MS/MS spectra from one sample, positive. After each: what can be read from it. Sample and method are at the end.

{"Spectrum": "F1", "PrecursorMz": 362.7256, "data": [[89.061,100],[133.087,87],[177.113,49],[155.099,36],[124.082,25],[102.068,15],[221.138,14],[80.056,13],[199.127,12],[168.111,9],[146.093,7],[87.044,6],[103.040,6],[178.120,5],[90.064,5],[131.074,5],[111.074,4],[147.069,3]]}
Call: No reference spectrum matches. No formula scored well. Small ions: 103.040 C4H7O3+, 87.044 C4H7O2+. tR 3.1 min.

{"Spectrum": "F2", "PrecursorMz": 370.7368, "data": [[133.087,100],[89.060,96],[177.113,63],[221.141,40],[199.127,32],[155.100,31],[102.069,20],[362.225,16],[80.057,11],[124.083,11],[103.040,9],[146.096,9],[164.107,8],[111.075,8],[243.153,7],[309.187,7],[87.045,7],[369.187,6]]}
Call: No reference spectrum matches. No formula scored well. Small ions: 146.096 C10H12N+, 89.060 C4H9O2+. tR 3.2 min.

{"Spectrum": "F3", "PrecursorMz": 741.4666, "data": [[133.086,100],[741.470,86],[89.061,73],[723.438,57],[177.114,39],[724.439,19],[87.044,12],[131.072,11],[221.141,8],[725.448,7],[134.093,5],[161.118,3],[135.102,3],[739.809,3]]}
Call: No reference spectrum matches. No formula scored well. Small ions: 87.044 C4H7O2+. tR 3.2 min.

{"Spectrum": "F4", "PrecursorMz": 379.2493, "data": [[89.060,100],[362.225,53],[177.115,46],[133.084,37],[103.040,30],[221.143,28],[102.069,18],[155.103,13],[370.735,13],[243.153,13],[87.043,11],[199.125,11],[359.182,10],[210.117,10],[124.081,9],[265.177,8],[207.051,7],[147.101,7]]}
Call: Tentative composition C22H35O5+. A better scan would help confirm this. tR 3.2 min.

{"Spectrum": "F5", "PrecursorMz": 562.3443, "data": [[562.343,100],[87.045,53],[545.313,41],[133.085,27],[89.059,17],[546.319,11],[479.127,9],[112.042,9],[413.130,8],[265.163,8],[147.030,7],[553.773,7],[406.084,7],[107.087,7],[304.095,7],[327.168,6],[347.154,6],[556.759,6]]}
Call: C24H52NO13+; most likely C24H48O13 as [M+NH4]+. No structure assigned. Class: Organooxygen compounds. A better scan would help confirm this. (p = 0.93). tR 3.2 min.
Ranked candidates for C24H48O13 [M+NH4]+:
CC(=O)OCCOCCOCCOCCOCCOCCOCCOCCOCCOCCOCCO (in silico) 0.19
something else 0.81

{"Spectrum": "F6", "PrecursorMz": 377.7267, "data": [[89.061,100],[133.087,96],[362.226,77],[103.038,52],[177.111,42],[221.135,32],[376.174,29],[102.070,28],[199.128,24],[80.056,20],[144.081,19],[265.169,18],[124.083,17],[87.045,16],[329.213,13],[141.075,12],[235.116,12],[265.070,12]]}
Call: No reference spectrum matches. No formula scored well. Small ions: 144.081 C10H10N+, 87.045 C4H7O2+. tR 3.2 min.

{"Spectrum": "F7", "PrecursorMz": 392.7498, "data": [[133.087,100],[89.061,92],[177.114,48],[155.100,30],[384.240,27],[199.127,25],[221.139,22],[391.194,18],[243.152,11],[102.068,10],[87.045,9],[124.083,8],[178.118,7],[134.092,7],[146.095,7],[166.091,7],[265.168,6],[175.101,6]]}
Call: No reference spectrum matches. No formula scored well. Small ions: 146.095 C10H12N+, 89.061 C4H9O2+, 87.045 C4H7O2+. tR 3.2 min.

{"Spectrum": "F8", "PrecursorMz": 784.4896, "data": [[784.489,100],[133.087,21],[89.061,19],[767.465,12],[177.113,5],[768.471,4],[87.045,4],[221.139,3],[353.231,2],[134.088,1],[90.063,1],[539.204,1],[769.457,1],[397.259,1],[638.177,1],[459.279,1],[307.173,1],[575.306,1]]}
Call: Tentative composition C34H74NO18+. A better scan would help confirm this. tR 3.2 min.

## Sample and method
Source: Homo sapiens
Instrument: maXis
Study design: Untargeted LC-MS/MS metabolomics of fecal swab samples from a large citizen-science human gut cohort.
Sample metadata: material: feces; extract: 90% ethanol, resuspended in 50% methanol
Study: AmericanGut3K dataset
Tags: Fecal
